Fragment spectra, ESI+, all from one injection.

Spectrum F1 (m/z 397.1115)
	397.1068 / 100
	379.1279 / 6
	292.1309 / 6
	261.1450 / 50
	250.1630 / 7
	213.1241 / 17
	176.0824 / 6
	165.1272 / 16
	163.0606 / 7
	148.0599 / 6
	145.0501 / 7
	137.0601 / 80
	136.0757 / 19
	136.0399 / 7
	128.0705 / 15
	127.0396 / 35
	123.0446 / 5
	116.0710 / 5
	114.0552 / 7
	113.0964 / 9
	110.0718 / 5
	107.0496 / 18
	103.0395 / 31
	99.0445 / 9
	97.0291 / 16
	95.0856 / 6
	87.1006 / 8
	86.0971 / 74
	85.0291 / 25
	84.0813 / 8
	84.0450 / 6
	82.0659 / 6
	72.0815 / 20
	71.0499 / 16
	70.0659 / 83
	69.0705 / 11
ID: Small ions: 163.0606 C6H11O5+, 145.0501 C6H9O4+, 127.0396 C6H7O3+, 123.0446 C7H7O2+, 116.0710 C5H10NO2+, 114.0552 C5H8NO2+, 113.0964 C7H13O+, 110.0718 C5H8N3+, 107.0496 C7H7O+, 103.0395 C4H7O3+, 99.0445 C5H7O2+, 97.0291 C5H5O2+, 95.0856 C7H11+, 86.0971 C5H12N+, 85.0291 C4H5O2+, 84.0813 C5H10N+, 84.0450 C4H6NO+, 82.0659 C5H8N+, 72.0815 C4H10N+, 71.0499 C4H7O+, 70.0659 C4H8N+, 69.0705 C5H9+. Commonly read as 86.0971 (leucine or isoleucine immonium), 70.0659 (proline immonium), though other structures fit. No formula scored well. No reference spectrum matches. tR 336 s.

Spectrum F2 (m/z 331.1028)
	314.1235 / 9
	301.1193 / 6
	285.0993 / 9 <C13H17O7+ (loss of CH2O2)>
	226.1179 / 5
	226.0177 / 12
	223.0611 / 10 <C11H11O5+>
	181.0497 / 7 <C9H9O4+>
	180.0117 / 10
	176.9896 / 7
	174.9927 / 4
	174.0484 / 8
	173.0450 / 100 <C7H9O5+>
	169.0868 / 11 <C9H13O3+>
	156.0771 / 7
	153.0551 / 13 <C8H9O3+>
	151.0759 / 5 <C9H11O2+>
	145.0499 / 5 <C6H9O4+>
	137.0601 / 7 <C8H9O2+>
	135.0809 / 29 <C9H11O+>
	130.0498 / 5
	127.0395 / 30 <C6H7O3+>
	111.0444 / 5 <C6H7O2+>
	110.0719 / 12
	109.0290 / 6 <C6H5O2+>
	107.0498 / 53 <C7H7O+>
	99.0447 / 13 <C5H7O2+>
	98.9848 / 61
	97.0291 / 15 <C5H5O2+>
	87.0447 / 5 <C4H7O2+>
	86.0969 / 8
	85.0292 / 26 <C4H5O2+>
	84.0814 / 7
	81.0342 / 17 <C5H5O+>
	72.0814 / 5
	69.0344 / 17 <C4H5O+>
	55.0188 / 12 <C3H3O+>
ID: Likely formula C14H18O9 ([M+H]+, ion C14H19O9+). tR 336 s.

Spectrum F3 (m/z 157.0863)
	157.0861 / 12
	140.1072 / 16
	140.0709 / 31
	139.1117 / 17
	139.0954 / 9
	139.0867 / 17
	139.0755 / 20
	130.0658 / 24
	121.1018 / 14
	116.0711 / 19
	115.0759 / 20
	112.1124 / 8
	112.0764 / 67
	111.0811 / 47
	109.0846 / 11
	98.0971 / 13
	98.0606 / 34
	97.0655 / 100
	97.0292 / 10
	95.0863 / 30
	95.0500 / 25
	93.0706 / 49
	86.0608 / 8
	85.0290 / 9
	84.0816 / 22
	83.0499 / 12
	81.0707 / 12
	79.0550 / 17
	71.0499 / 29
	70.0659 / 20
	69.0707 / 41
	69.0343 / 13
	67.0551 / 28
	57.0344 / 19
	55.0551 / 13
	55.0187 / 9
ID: Neutral losses: H2O to 139.0755, CH2O2 to 111.0811, C2H4O2 to 97.0655, CH2O2 + H2O to 93.0706. Small ions: 116.0711 C5H10NO2+, 115.0759 C6H11O2+, 112.0764 C6H10NO+, 111.0811 C7H11O+, 98.0606 C5H8NO+, 97.0655 C6H9O+, 97.0292 C5H5O2+, 95.0863 C7H11+, 95.0500 C6H7O+, 93.0706 C7H9+, 86.0608 C4H8NO+, 85.0290 C4H5O2+, 84.0816 C5H10N+, 83.0499 C5H7O+, 81.0707 C6H9+, 79.0550 C6H7+, 71.0499 C4H7O+. Commonly read as 84.0816 (lysine or pipecolate immonium), though other structures fit. No formula scored well. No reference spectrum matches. tR 336 s.

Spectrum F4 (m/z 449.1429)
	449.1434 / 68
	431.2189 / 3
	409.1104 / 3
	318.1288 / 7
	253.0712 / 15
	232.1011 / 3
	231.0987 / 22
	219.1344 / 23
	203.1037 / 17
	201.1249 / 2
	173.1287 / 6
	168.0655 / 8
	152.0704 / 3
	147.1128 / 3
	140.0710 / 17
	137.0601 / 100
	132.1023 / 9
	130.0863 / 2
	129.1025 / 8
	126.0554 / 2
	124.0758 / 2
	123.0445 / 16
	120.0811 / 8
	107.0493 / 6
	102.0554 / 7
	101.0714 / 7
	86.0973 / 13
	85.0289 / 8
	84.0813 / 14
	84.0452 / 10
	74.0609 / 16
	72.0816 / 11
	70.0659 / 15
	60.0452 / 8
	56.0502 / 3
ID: Small ions: 140.0710 C7H10NO2+, 132.1023 C6H14NO2+, 129.1025 C6H13N2O+, 123.0445 C7H7O2+, 120.0811 C8H10N+, 107.0493 C7H7O+, 102.0554 C4H8NO2+, 101.0714 C4H9N2O+, 86.0973 C5H12N+, 85.0289 C4H5O2+, 84.0813 C5H10N+, 84.0452 C4H6NO+, 74.0609 C3H8NO+, 70.0659 C4H8N+, 60.0452 C2H6NO+. No formula scored well. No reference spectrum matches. tR 336 s.

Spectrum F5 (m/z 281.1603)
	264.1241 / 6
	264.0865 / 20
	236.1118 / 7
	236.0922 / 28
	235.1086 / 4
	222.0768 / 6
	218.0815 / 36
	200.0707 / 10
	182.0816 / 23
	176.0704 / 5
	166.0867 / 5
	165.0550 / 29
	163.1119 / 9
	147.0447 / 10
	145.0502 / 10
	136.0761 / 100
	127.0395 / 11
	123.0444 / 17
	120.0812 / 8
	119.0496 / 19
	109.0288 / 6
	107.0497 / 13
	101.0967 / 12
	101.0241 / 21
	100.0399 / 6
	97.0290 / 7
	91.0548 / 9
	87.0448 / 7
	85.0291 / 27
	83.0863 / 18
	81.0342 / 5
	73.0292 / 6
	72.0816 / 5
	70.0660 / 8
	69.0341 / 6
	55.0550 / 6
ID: Neutral losses: C6H12O6 to 101.0967. Small ions: 136.0761 C8H10NO+, 120.0812 C8H10N+, 101.0967 C6H13O+, 100.0399 C4H6NO2+, 87.0448 C4H7O2+, 83.0863 C6H11+, 73.0292 C3H5O2+, 72.0816 C4H10N+, 69.0341 C4H5O+. Commonly read as 136.0761 (tyrosine immonium), though other structures fit. No formula scored well. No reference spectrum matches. tR 338 s.

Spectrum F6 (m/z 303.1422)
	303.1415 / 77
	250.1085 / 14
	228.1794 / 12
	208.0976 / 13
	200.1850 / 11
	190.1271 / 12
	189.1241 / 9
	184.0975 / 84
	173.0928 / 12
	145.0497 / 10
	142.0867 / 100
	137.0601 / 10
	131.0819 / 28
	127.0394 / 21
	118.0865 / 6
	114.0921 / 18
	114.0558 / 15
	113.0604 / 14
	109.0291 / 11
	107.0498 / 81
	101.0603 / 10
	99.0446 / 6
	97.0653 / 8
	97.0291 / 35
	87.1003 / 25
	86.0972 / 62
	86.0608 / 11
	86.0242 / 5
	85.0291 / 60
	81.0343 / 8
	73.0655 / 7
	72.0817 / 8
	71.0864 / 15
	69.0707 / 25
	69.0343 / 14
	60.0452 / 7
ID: Small ions: 173.0928 C7H13N2O3+, 142.0867 C7H12NO2+, 131.0819 C5H11N2O2+, 118.0865 C5H12NO2+, 114.0921 C6H12NO+, 114.0558 C5H8NO2+, 113.0604 C6H9O2+, 109.0291 C6H5O2+, 107.0498 C7H7O+, 101.0603 C5H9O2+, 99.0446 C5H7O2+, 97.0653 C6H9O+, 97.0291 C5H5O2+, 86.0972 C5H12N+, 86.0608 C4H8NO+, 86.0242 C3H4NO2+, 85.0291 C4H5O2+, 81.0343 C5H5O+, 73.0655 C4H9O+, 69.0707 C5H9+, 69.0343 C4H5O+, 60.0452 C2H6NO+. Commonly read as 86.0972 (leucine or isoleucine immonium), though other structures fit. No formula scored well. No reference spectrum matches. tR 338 s.

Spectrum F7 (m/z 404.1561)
	396.2217 / 3
	300.1922 / 15
	285.2001 / 5
	284.1976 / 3
	234.1531 / 9
	233.1501 / 10
	219.1347 / 28
	207.0814 / 4
	187.1082 / 14
	167.0708 / 5 <C9H11O3+>
	166.0726 / 3
	159.1132 / 36
	151.0753 / 3
	144.1223 / 4
	143.1182 / 11
	137.0595 / 3
	130.0503 / 4
	129.1030 / 4
	123.0442 / 3
	120.0811 / 2
	114.0916 / 8 <C6H12NO+>
	110.0603 / 2
	108.0534 / 3
	107.0499 / 60 <C7H7O+>
	101.0238 / 3
	97.0288 / 3
	91.0549 / 3
	87.1003 / 13
	86.0972 / 100 <C5H12N+>
	85.0290 / 8 <C4H5O2+>
	84.0816 / 5 <C5H10N+>
	84.0449 / 13 <C4H6NO+>
	81.0340 / 5 <C5H5O+>
	72.0816 / 32 <C4H10N+>
	70.0660 / 20 <C4H8N+>
	60.0454 / 3
ID: Best ion formula, uncertain: C17H26NO10+. Another ion of the same compound would help confirm this. tR 338 s.

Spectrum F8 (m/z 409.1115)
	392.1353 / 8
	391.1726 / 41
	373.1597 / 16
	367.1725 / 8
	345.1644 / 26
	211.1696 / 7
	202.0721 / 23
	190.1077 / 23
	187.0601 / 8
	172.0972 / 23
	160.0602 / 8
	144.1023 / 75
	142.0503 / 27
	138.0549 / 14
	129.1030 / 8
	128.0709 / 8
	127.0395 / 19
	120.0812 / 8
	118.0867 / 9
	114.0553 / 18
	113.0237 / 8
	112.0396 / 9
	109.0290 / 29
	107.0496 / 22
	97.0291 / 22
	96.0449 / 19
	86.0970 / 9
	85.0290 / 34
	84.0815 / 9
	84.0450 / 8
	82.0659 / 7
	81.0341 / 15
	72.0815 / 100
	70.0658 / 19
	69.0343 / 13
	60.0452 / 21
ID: Small ions: 172.0972 C8H14NO3+, 144.1023 C7H14NO2+, 142.0503 C6H8NO3+, 129.1030 C6H13N2O+, 128.0709 C6H10NO2+, 127.0395 C6H7O3+, 120.0812 C8H10N+, 118.0867 C5H12NO2+, 114.0553 C5H8NO2+, 113.0237 C5H5O3+, 112.0396 C5H6NO2+, 109.0290 C6H5O2+, 107.0496 C7H7O+, 97.0291 C5H5O2+, 96.0449 C5H6NO+, 86.0970 C5H12N+, 85.0290 C4H5O2+, 84.0815 C5H10N+, 84.0450 C4H6NO+, 82.0659 C5H8N+, 81.0341 C5H5O+, 72.0815 C4H10N+, 70.0658 C4H8N+. Commonly read as 70.0658 (proline immonium), though other structures fit. No formula scored well. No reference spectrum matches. tR 339 s.

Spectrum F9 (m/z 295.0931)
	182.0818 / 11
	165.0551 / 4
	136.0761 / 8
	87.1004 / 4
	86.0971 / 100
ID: Best ion formula, uncertain: C13H15N2O6+. This scan alone may not settle the call. tR 339 s.

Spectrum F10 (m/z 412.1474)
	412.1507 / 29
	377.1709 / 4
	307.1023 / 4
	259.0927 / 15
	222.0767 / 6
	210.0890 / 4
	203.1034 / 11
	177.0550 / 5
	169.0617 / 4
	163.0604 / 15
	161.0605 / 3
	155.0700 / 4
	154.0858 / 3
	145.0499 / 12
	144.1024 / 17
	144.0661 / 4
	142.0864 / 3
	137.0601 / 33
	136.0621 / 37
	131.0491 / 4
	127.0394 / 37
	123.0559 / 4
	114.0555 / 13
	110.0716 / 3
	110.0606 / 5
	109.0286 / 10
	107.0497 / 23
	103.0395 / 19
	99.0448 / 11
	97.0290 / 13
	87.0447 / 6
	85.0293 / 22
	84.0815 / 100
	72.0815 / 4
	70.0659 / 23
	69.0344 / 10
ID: Small ions: 144.1024 C7H14NO2+, 136.0621 C5H6N5+, 127.0394 C6H7O3+, 114.0555 C5H8NO2+, 110.0606 C6H8NO+, 109.0286 C6H5O2+, 107.0497 C7H7O+, 103.0395 C4H7O3+, 99.0448 C5H7O2+, 97.0290 C5H5O2+, 87.0447 C4H7O2+, 85.0293 C4H5O2+, 84.0815 C5H10N+, 70.0659 C4H8N+. Commonly read as 136.0621 (protonated adenine), 84.0815 (lysine or pipecolate immonium), 70.0659 (proline immonium), though other structures fit. Tentative formulas, best first: C16H22N5O8+ (score 0.20, explains 92%). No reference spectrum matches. tR 339 s.

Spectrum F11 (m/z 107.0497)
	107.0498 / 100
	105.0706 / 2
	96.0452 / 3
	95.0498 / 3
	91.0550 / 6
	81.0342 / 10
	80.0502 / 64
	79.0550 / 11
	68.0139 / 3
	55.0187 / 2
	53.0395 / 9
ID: The ion is C7H7O+. tR 340 s.

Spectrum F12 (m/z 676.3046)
	676.3054 / 85 <C28H46N5O14+ precursor>
	492.2379 / 2
	491.2365 / 11
	357.1666 / 12
	329.1717 / 13 <C15H25N2O6+>
	321.1500 / 5
	320.1461 / 45 <C12H22N3O7+>
	302.1346 / 5
	257.1139 / 6 <C11H17N2O5+>
	239.1039 / 3
	211.1083 / 3
	193.0980 / 3
	192.1063 / 3
	191.1032 / 53 <C7H15N2O4+>
	186.0766 / 16 <C8H12NO4+>
	174.0767 / 8 <C7H12NO4+>
	173.0926 / 19 <C7H13N2O3+>
	168.0660 / 26 <C8H10NO3+>
	145.1074 / 2
	144.1023 / 39 <C7H14NO2+>
	144.0660 / 16 <C6H10NO3+>
	139.0587 / 7
	138.0553 / 100 <C7H8NO2+>
	130.0504 / 4
	129.0747 / 5
	128.0711 / 75 <C6H10NO2+>
	126.0555 / 14 <C6H8NO2+>
	109.0292 / 3
	98.0608 / 6 <C5H8NO+>
	96.0452 / 6 <C5H6NO+>
	84.0816 / 2
	84.0452 / 8 <C4H6NO+>
	82.0659 / 8 <C5H8N+>
	72.0816 / 15 <C4H10N+>
ID: Likely formula C28H45N5O14 ([M+H]+, ion C28H46N5O14+). tR 340 s.
Candidates for C28H45N5O14 [M+H]+, with the chance of each: CC(=O)NC1C2OCC(O2)C(O)C1OC(C)C(=O)NC(C(=O)NC(CCC(=O)NC(CCCC(N)C(=O)O)C(=O)O)C(=O)O)C(C)C (in silico) (12%); none of these (88%)

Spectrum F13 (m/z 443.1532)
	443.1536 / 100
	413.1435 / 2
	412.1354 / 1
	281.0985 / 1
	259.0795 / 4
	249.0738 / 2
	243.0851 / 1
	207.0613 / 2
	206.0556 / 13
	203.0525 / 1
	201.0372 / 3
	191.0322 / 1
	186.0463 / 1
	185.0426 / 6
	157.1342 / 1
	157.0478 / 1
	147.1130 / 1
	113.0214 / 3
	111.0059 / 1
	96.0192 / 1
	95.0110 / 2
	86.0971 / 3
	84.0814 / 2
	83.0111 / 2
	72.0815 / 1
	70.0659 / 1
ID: Neutral losses: CH2O to 413.1435. Small ions: 86.0971 C5H12N+, 84.0814 C5H10N+, 70.0659 C4H8N+. Commonly read as 86.0971 (leucine or isoleucine immonium), 84.0814 (lysine or pipecolate immonium), though other structures fit. No formula scored well. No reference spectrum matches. tR 340 s.

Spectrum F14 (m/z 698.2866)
	698.2877 / 100 <C28H45N5NaO14+ precursor>
	654.2720 / 1
	653.2650 / 3
	527.2070 / 5
	526.2023 / 18
	509.1930 / 2
	508.1917 / 8
	481.1995 / 5
	480.1967 / 25
	398.1629 / 4
	397.1594 / 18
	380.1540 / 1
	379.1480 / 7
	378.1638 / 2 <C13H24N5O8+>
	352.1566 / 7
	351.1537 / 44
	342.1280 / 4
	324.1192 / 1
	299.0925 / 3
	298.0905 / 29
	297.1069 / 2 <C11H18N2NaO6+>
	279.0969 / 2 <C11H16N2NaO5+>
	226.0691 / 6 <C8H13NNaO5+>
	213.0852 / 6 <C7H14N2NaO4+>
	208.0583 / 3
	152.0326 / 1
	150.0533 / 2 <C6H9NNaO2+>
	144.1025 / 1
	138.0553 / 2 <C7H8NO2+>
ID: Best ion formula, uncertain: C28H45N5NaO14+. Another ion of the same compound would help confirm this. tR 341 s.

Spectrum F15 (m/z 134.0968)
	134.0967 / 54 <C9H12N+ precursor>
	117.0703 / 8 <C9H9+ (loss of NH3)>
	116.0709 / 4
	107.0861 / 31 <C8H11+ (loss of HCN)>
	107.0608 / 100
	107.0495 / 44
	106.0658 / 70 <C7H8N+ (loss of C2H4)>
	105.0705 / 7 <C8H9+ (loss of CH3N)>
	105.0580 / 11 <C7H7N+•>
	98.0605 / 3
	95.0500 / 7
	93.0706 / 20 <C7H9+ (loss of C2H3N)>
	91.0550 / 14 <C7H7+ (loss of C2H5N)>
	88.0765 / 6
	85.0653 / 4
	80.0581 / 5
	80.0503 / 33 <C5H6N+ (loss of C4H6)>
	79.0550 / 86 <C6H7+ (loss of C3H5N)>
	67.0550 / 4
	63.0071 / 3
	55.0186 / 4
	53.0396 / 6 <C4H5+ (loss of C5H7N)>
ID: The ion is C9H12N+. tR 341 s.

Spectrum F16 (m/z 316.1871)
	316.1878 / 33 <C14H26N3O5+ precursor>
	298.1784 / 3
	230.1581 / 4
	229.1553 / 29 <C11H21N2O3+ (loss of C3H5NO2)>
	186.0959 / 2
	185.0927 / 19 <C8H13N2O3+>
	158.1014 / 2
	157.0976 / 28 <C7H13N2O2+>
	155.0907 / 2
	154.0867 / 13 <C8H12NO2+>
	132.1025 / 3
	124.0767 / 2
	116.0712 / 3
	108.0815 / 2
	101.0603 / 4
	86.0972 / 7 <C5H12N+>
	73.0656 / 3
	71.0692 / 5
	70.0660 / 100 <C4H8N+>
	69.0343 / 2
	60.0453 / 10 <C2H6NO+>
ID: Tentatively Ser-Pro-Ile, CCC(C)C(NC(=O)C1CCCN1C(=O)C(N)CO)C(=O)O or a related isomer (C14H25N3O5, [M+H]+). tR 342 s.
Candidates for C14H25N3O5 [M+H]+, with the chance of each: Ser-Pro-Ile, CCC(C)C(NC(=O)C1CCCN1C(=O)C(N)CO)C(=O)O (54%); Ser-Pro-Leu, CC(C)CC(NC(=O)C1CCCN1C(=O)C(N)CO)C(=O)O (10%); none of these (36%)

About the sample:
Organism or sample type: Cyrtopodium glutiniferum
Instrument: Q Exactive Plus
Preparation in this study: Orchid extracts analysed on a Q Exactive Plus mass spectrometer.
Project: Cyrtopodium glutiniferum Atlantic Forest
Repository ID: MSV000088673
